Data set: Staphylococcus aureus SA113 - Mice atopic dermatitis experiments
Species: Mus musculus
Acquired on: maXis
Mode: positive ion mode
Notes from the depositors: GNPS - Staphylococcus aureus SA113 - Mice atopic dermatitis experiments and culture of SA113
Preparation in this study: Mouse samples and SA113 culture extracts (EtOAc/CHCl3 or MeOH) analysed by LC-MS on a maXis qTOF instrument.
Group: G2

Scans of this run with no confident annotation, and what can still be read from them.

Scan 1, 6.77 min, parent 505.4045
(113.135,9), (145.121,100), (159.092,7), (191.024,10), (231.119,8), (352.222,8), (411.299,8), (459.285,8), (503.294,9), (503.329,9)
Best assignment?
No annotation.

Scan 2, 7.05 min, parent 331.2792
(93.070,13) "C7H9+", (95.087,17) "C7H11+", (97.101,14) "C7H13+", (123.117,12) "C9H15+", (213.222,12) "C14H29O+ (C5H10O3 lost)", (217.147,12), (239.237,100) "C16H31O+ (C3H8O3 lost)", (283.265,18) "C18H35O2+ (CH4O2 lost)", (313.274,92) "C19H37O3+ (H2O lost)", (314.275,27)
Best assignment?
Tentatively the lipid MG 16:0 (C19H38O4, [M+H]+). (p = 0.57)

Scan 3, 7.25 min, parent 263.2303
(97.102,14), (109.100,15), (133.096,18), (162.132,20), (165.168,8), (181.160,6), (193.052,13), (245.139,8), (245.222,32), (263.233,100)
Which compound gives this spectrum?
Precursor loses H2O to 245.222.
